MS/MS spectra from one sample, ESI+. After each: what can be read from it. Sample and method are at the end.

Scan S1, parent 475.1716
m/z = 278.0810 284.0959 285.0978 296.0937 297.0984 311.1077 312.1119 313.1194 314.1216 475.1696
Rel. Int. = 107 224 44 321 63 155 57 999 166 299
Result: Neutral losses: C6H10O5 to 313.1194. Candidate ion formulas, none certain: C23H27N2O9+ (100% of fragment height). RT 1.7 min.

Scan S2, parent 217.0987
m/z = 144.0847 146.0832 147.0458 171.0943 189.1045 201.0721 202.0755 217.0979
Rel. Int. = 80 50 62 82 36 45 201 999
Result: Best ion formula, uncertain: C12H13N2O2+. Confidence 0.86. RT 1.6 min.
Fragment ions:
m/z 147.0458 C9H7O2+ (loss of C3H6N2)
m/z 171.0943 C11H11N2+ (loss of CH2O2)
m/z 189.1045 C11H13N2O+ (loss of CO)
m/z 217.0979 precursor

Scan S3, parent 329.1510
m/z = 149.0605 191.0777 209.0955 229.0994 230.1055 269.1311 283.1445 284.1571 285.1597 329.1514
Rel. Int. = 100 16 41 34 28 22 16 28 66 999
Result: Best ion formula, uncertain: C18H21N2O4+. Confidence 0.75. RT 2.9 min.
Structure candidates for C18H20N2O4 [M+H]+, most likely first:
0.10 2-ethoxy-N'-(2-ethoxybenzoyl)benzohydrazide, CCOc1ccccc1C(=O)NNC(=O)c1ccccc1OCC
0.90 other
Fragment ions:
m/z 149.0605 C9H9O2+
m/z 229.0994 C13H13N2O2+
m/z 269.1311 C16H17N2O2+ (loss of C2H4O2)
m/z 283.1445 C17H19N2O2+ (loss of CH2O2)
m/z 285.1597 C17H21N2O2+ (loss of CO2)
m/z 329.1514 precursor

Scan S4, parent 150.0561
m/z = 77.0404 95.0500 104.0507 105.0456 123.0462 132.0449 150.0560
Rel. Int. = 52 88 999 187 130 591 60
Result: [M+H]+ of C8H7NO2, probably 5,6-Dihydroxyindole, Oc1cc2cc[nH]c2cc1O. Class: Indoles and derivatives. Confidence 0.71. RT 0.9 min.
Structure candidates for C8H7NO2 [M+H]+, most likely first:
0.71 5,6-Dihydroxyindole, Oc1cc2cc[nH]c2cc1O
0.29 other
Fragment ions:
m/z 77.0404 C6H5+ phenyl
m/z 95.0500 C6H7O+ (loss of C2HNO)
m/z 104.0507 C7H6N+ (loss of CH2O2)
m/z 123.0462 C7H7O2+ (loss of HCN)
m/z 132.0449 C8H6NO+ (loss of H2O)
m/z 150.0560 precursor

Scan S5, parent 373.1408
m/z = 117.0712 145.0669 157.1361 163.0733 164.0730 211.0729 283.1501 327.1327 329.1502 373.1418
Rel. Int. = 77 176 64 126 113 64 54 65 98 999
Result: Neutral losses: CO2 to 329.1502. RT 3.1 min.

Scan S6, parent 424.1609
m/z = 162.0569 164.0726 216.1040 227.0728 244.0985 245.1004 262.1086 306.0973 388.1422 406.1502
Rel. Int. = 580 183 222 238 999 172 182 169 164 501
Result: C20H26NO9+; most likely C20H25NO9 as [M+H]+. No structure assigned. Confidence 0.83. RT 0.6 min.
Fragment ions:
m/z 162.0569 C9H8NO2+
m/z 164.0726 C9H10NO2+
m/z 216.1040 C13H14NO2+
m/z 227.0728 C14H11O3+
m/z 244.0985 C14H14NO3+
m/z 262.1086 C14H16NO4+
m/z 388.1422 C20H22NO7+ (loss of 2 H2O)
m/z 406.1502 C20H24NO8+ (loss of H2O)

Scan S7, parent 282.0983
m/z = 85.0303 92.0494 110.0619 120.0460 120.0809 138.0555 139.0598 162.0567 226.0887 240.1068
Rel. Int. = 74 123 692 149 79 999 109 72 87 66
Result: Best ion formula, uncertain: C13H16NO6+. Confidence 0.70. RT 3.2 min.
Fragment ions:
m/z 85.0303 C4H5O2+
m/z 92.0494 C6H6N+
m/z 110.0619 C6H8NO+
m/z 120.0460 C7H6NO+
m/z 120.0809 C8H10N+
m/z 138.0555 C7H8NO2+
m/z 162.0567 C9H8NO2+

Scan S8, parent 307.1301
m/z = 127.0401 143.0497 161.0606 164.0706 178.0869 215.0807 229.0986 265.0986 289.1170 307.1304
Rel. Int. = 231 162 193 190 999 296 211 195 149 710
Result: Neutral losses: C5H7NO3 to 178.0869. Candidate ion formulas, none certain: C15H19N2O5+ (91% of fragment height). If right, neutral C15H18N2O5, [M+H]+. Assuming C15H19N2O5+: main product ions: 229.0986 C13H13N2O2+, 178.0869 C10H12NO2+, 164.0706 C9H10NO2+, 161.0606 C10H9O2+, 143.0497 C10H7O+, 127.0401 C6H7O3+. RT 0.7 min.

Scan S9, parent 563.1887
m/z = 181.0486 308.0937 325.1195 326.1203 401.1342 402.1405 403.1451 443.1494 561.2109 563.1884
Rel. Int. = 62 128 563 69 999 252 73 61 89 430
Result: Neutral losses: C6H10O5 to 401.1342. Candidate ion formulas, none certain: C26H36BrN4O5+ (90% of fragment height). RT 2.9 min.

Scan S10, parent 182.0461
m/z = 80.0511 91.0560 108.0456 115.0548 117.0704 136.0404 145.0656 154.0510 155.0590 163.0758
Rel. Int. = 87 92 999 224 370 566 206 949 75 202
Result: C8H8NO4+; most likely C8H7NO4 as [M+H]+. No structure assigned. Confidence 0.89. RT 0.5 min.
Fragment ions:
m/z 80.0511 C5H6N+
m/z 91.0560 C7H7+ (loss of CHNO4)
m/z 108.0456 C6H6NO+ (loss of C2H2O3)
m/z 136.0404 C7H6NO2+ (loss of CH2O2)
m/z 154.0510 C7H8NO3+ (loss of CO)

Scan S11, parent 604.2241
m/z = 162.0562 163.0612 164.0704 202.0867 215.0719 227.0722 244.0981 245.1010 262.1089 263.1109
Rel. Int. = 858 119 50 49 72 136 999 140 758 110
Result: Candidate ion formulas, none certain: C26H38NO15+ (100% of fragment height). RT 0.5 min.

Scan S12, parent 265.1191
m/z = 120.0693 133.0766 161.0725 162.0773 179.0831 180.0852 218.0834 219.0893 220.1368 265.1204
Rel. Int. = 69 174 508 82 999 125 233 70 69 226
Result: C13H17N2O4+; most likely C13H16N2O4 as [M+H]+. No structure assigned. Confidence 0.73. RT 1.0 min.
Fragment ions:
m/z 133.0766 C8H9N2+
m/z 161.0725 C9H9N2O+
m/z 179.0831 C9H11N2O2+ (loss of C4H6O2)
m/z 218.0834 C12H12NO3+ (loss of CH5NO)

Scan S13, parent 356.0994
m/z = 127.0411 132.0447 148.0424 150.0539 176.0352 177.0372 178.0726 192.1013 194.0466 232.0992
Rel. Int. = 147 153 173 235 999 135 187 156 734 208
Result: C15H18NO9+; most likely C15H17NO9 as [M+H]+. No structure assigned. Confidence 0.84. RT 0.7 min.
Structure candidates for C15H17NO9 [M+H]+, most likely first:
0.14 O=C(O)c1cc2cc(OC3OC(CO)C(O)C(O)C3O)c(O)cc2[nH]1
0.86 other
Fragment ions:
m/z 127.0411 C6H7O3+
m/z 132.0447 C8H6NO+
m/z 176.0352 C9H6NO3+
m/z 178.0726 C6H12NO5+
m/z 194.0466 C9H8NO4+
m/z 232.0992 C13H14NO3+

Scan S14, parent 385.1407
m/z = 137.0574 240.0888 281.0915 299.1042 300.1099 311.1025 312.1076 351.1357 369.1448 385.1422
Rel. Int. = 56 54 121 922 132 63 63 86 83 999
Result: Candidate ion formulas, none certain: C20H21N2O6+ (88% of fragment height). If right, neutral C20H20N2O6, [M+H]+. Assuming C20H21N2O6+: peaks explained: 311.1025 C17H15N2O4+, 299.1042 C16H15N2O4+, 240.0888 C11H14NO5+, 137.0574 C3H9N2O4+. RT 3.3 min.

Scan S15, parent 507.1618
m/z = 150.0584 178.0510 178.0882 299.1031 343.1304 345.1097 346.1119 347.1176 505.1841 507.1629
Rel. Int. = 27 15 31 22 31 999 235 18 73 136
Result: C23H27N2O11+; most likely C23H26N2O11 as [M+H]+. No structure assigned. Confidence 0.81. RT 0.8 min.
Structure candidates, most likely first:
0.09 2-Decarboxybetanin, O=C(O)C1=CC(=CC=[N+]2CCc3cc(OC4OC(CO)C(O)C(O)C4O)c(O)cc32)CC(C(=O)O)N1 as [M]+
0.07 O=C(O)C1CC(C=CN2c3cc(O)c(OC4OC(CO)C(O)C(O)C4O)cc3CC2C(=O)O)=CC=N1 as [M+H]+
0.84 other
Fragment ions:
m/z 345.1097 C17H17N2O6+
m/z 507.1629 precursor

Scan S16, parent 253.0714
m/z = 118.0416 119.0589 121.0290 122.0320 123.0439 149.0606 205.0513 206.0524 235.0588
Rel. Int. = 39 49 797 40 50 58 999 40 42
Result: Best ion formula, uncertain: C12H13O6+. Confidence 0.51. RT 3.1 min.
Fragment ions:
m/z 121.0290 C7H5O2+
m/z 123.0439 C7H7O2+
m/z 149.0606 C9H9O2+
m/z 205.0513 C11H9O4+ (loss of CH4O2)

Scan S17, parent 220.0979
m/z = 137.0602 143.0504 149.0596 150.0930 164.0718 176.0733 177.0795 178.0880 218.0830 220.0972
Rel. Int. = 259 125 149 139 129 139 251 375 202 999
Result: Best ion formula, uncertain: C12H14NO3+. Confidence 0.68. RT 3.0 min.
Fragment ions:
m/z 137.0602 C8H9O2+ (loss of C4H5NO)
m/z 143.0504 C10H7O+ (loss of C2H7NO2)
m/z 149.0596 C9H9O2+ (loss of C3H5NO)
m/z 150.0930 C9H12NO+ (loss of C3H2O2)
m/z 164.0718 C9H10NO2+ (loss of C3H4O)
m/z 176.0733 C10H10NO2+ (loss of C2H4O)
m/z 178.0880 C10H12NO2+ (loss of C2H2O)
m/z 220.0972 precursor

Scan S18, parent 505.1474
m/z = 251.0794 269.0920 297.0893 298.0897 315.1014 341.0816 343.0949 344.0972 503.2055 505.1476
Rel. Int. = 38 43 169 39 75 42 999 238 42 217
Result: C23H25N2O11+; most likely C23H24N2O11 as [M+H]+. No structure assigned. Confidence 0.82. RT 3.2 min.
Structure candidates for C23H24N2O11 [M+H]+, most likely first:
0.11 O=C(O)c1cc(C=CN2CCc3cc(OC4OC(CO)C(O)C(O)C4O)c(O)cc32)cc(C(=O)O)n1
0.10 O=C(O)c1cc(C=CN2c3cc(O)c(OC4OC(CO)C(O)C(O)C4O)cc3CC2C(=O)O)ccn1
0.79 other
Fragment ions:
m/z 269.0920 C15H13N2O3+
m/z 297.0893 C16H13N2O4+
m/z 343.0949 C17H15N2O6+
m/z 505.1476 precursor

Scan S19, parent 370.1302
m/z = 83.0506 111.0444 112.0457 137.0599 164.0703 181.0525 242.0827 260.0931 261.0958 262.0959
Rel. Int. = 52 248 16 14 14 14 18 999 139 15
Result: Tentatively herniarin, COc1ccc2ccc(=O)oc2c1 or a related isomer (C10H8O3, [2M+NH4]+). Another ion of the same compound would help confirm this. Confidence 0.53. RT 3.0 min.
Fragment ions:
m/z 83.0506 C5H7O+
m/z 111.0444 C6H7O2+
m/z 260.0931 C14H14NO4+

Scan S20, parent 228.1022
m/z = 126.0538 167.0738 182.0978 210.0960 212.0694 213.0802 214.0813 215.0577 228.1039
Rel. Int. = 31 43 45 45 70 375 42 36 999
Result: C14H14NO2+; most likely C14H13NO2 as [M+H]+. No structure assigned. Confidence 0.74. RT 1.6 min.
Fragment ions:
m/z 182.0978 C13H12N+ (loss of CH2O2)
m/z 228.1039 precursor

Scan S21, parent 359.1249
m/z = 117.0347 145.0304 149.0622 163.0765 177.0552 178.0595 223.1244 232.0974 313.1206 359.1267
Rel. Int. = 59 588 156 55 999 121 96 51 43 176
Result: C18H19N2O6+; most likely C18H18N2O6 as [M+H]+. No structure assigned. Confidence 0.83. RT 3.3 min.
Fragment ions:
m/z 117.0347 C8H5O+
m/z 145.0304 C9H5O2+
m/z 149.0622 C9H9O2+
m/z 163.0765 C10H11O2+
m/z 177.0552 C10H9O3+
m/z 223.1244 C15H15N2+
m/z 232.0974 C13H14NO3+
m/z 313.1206 C17H17N2O4+ (loss of CH2O2)
m/z 359.1267 precursor

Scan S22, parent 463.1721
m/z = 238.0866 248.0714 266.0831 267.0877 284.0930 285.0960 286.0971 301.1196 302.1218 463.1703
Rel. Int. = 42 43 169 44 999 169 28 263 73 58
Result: Neutral losses: C6H10O5 to 301.1196. Candidate ion formulas, none certain: C22H27N2O9+ (100% of fragment height); C26H27N2O4S+ (100% of fragment height). RT 1.6 min.

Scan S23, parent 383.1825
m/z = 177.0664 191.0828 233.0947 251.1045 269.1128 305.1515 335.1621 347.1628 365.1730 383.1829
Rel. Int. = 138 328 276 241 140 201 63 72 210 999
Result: C18H27N2O7+; most likely C18H26N2O7 as [M+H]+. No structure assigned. Confidence 0.72. RT 3.0 min.
Fragment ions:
m/z 177.0664 C9H9N2O2+
m/z 191.0828 C10H11N2O2+
m/z 233.0947 C12H13N2O3+
m/z 251.1045 C12H15N2O4+
m/z 269.1128 C12H17N2O5+
m/z 305.1515 C16H21N2O4+ (loss of C2H6O3)
m/z 335.1621 C17H23N2O5+ (loss of CH4O2)
m/z 347.1628 C18H23N2O5+ (loss of 2 H2O)
m/z 365.1730 C18H25N2O6+ (loss of H2O)
m/z 383.1829 precursor

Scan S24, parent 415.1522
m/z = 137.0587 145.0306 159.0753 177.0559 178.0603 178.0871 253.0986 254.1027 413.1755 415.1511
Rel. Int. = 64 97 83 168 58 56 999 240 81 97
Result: Neutral losses: C6H10O5 to 253.0986. RT 3.1 min.

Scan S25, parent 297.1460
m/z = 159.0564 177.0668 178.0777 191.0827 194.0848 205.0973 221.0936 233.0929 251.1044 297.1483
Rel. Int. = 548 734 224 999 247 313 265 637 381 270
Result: Best ion formula, uncertain: C14H21N2O5+. Confidence 0.59. RT 0.9 min.
Structure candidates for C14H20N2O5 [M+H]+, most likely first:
0.26 CCOC(=O)CCc1c(CC(=O)OCC)c[nH]c1C=NO
0.74 other
Fragment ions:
m/z 159.0564 C9H7N2O+
m/z 177.0668 C9H9N2O2+
m/z 191.0827 C10H11N2O2+
m/z 205.0973 C11H13N2O2+ (loss of C3H8O3)
m/z 221.0936 C11H13N2O3+ (loss of C3H8O2)
m/z 233.0929 C12H13N2O3+ (loss of C2H8O2)
m/z 251.1044 C12H15N2O4+ (loss of C2H6O)
m/z 297.1483 precursor

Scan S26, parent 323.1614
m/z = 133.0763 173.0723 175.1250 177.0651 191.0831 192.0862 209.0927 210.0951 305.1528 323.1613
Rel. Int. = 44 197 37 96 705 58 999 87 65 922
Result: Best ion formula, uncertain: C16H23N2O5+. Another ion of the same compound would help confirm this. Confidence 0.50. RT 3.3 min.
Fragment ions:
m/z 133.0763 C8H9N2+
m/z 173.0723 C10H9N2O+
m/z 191.0831 C10H11N2O2+
m/z 209.0927 C10H13N2O3+
m/z 305.1528 C16H21N2O4+ (loss of H2O)
m/z 323.1613 precursor

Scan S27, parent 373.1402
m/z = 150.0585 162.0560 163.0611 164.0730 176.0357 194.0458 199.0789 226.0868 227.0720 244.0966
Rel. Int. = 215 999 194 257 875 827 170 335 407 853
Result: Neutral losses: C5H7NO3 to 244.0966. Candidate ion formulas, none certain: C19H21N2O6+ (95% of fragment height). If right, neutral C19H20N2O6, [M+H]+. Assuming C19H21N2O6+: fragment formulas: 227.0720 C14H11O3+, 226.0868 C14H12NO2+, 199.0789 C13H11O2+, 194.0458 C9H8NO4+, 176.0357 C9H6NO3+, 164.0730 C9H10NO2+, 162.0560 C9H8NO2+. RT 0.7 min.

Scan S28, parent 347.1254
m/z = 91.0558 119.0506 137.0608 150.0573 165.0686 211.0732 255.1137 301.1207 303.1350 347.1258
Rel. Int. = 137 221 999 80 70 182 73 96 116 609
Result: [M+H]+ of C17H18N2O6, probably Miraxanthin V, O=C(O)C1=CC(=CC=NCCc2ccc(O)c(O)c2)CC(C(=O)O)N1. Class: Carboxylic acids and derivatives. Confidence 0.76. RT 1.5 min.
Structure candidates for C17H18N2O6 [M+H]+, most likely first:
0.76 Miraxanthin V, O=C(O)C1=CC(=CC=NCCc2ccc(O)c(O)c2)CC(C(=O)O)N1
0.24 other
Fragment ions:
m/z 91.0558 C7H7+ benzyl/tropylium
m/z 119.0506 C8H7O+
m/z 137.0608 C8H9O2+
m/z 150.0573 C8H8NO2+
m/z 165.0686 C8H9N2O2+
m/z 211.0732 C9H11N2O4+
m/z 255.1137 C15H15N2O2+ (loss of C2H4O4)
m/z 301.1207 C16H17N2O4+ (loss of CH2O2)
m/z 303.1350 C16H19N2O4+ (loss of CO2)
m/z 347.1258 precursor

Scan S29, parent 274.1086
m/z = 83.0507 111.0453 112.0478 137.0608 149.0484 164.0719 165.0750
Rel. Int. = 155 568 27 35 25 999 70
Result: Best ion formula, uncertain: C15H16NO4+. Confidence 0.61. RT 0.9 min.
Fragment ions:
m/z 83.0507 C5H7O+
m/z 111.0453 C6H7O2+
m/z 164.0719 C9H10NO2+

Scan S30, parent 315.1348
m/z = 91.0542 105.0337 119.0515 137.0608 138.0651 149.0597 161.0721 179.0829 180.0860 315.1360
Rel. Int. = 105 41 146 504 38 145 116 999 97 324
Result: C17H19N2O4+; most likely C17H18N2O4 as [M+H]+. No structure assigned. A better scan would help confirm this. Confidence 0.82. RT 2.7 min.
Fragment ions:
m/z 91.0542 C7H7+
m/z 105.0337 C7H5O+
m/z 119.0515 C8H7O+
m/z 137.0608 C8H9O2+
m/z 149.0597 C9H9O2+
m/z 161.0721 C9H9N2O+
m/z 179.0829 C9H11N2O2+
m/z 315.1360 precursor

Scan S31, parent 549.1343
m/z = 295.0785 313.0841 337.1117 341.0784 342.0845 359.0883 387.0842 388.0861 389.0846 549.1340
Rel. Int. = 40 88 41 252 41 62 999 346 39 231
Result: C24H25N2O13+; most likely C24H24N2O13 as [M+H]+. No structure assigned. Confidence 0.81. RT 2.5 min.
Structure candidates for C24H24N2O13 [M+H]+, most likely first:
0.42 Neobetanin, O=C(O)c1cc(C=CN2c3cc(O)c(OC4OC(CO)C(O)C(O)C4O)cc3CC2C(=O)O)cc(C(=O)O)n1
0.58 other
Fragment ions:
m/z 313.0841 C16H13N2O5+
m/z 341.0784 C17H13N2O6+
m/z 387.0842 C18H15N2O8+
m/z 549.1340 precursor

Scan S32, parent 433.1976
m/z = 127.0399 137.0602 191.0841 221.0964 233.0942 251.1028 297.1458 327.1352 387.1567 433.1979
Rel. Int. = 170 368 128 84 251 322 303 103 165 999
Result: Neutral losses: C2H6O to 387.1567. Candidate ion formulas, none certain: C22H29N2O7+ (93% of fragment height). If right, neutral C22H28N2O7, [M+H]+. Assuming C22H29N2O7+: fragments: 387.1567 C20H23N2O6+, 327.1352 C18H19N2O4+, 297.1458 C14H21N2O5+, 251.1028 C12H15N2O4+, 233.0942 C12H13N2O3+, 191.0841 C10H11N2O2+, 137.0602 C8H9O2+, 127.0399 C6H7O3+. RT 3.1 min.

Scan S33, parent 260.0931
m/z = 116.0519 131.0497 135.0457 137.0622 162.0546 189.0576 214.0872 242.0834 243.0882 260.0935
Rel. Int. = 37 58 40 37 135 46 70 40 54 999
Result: Best ion formula, uncertain: C14H14NO4+. A better scan would help confirm this. Confidence 0.71. RT 1.5 min.
Fragment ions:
m/z 116.0519 C8H6N+
m/z 131.0497 C9H7O+
m/z 135.0457 C8H7O2+
m/z 137.0622 C8H9O2+
m/z 162.0546 C9H8NO2+ (loss of C5H6O2)
m/z 189.0576 C11H9O3+ (loss of C3H5NO)
m/z 214.0872 C13H12NO2+ (loss of CH2O2)
m/z 242.0834 C14H12NO3+ (loss of H2O)
m/z 260.0935 precursor

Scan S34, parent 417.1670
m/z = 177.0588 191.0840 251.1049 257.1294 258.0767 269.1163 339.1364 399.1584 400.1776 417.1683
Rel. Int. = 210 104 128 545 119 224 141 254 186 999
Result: Neutral losses: H2O to 399.1584. Candidate ion formulas, none certain: C21H25N2O7+ (90% of fragment height). If right, neutral C21H24N2O7, [M+H]+. Assuming C21H25N2O7+: fragments: 399.1584 C21H23N2O6+, 339.1364 C19H19N2O4+, 258.0767 C14H12NO4+, 257.1294 C15H17N2O2+, 251.1049 C12H15N2O4+, 191.0840 C10H11N2O2+. RT 3.2 min.

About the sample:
Source given for the study: food metagenome
Instrument: maXis
Preparation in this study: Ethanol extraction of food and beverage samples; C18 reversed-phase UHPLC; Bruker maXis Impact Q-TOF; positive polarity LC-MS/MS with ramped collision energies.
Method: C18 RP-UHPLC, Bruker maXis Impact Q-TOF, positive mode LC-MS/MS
Material: food and beverage
Extract: ethanol
Study: Global Foodomics dataset 3500
Repository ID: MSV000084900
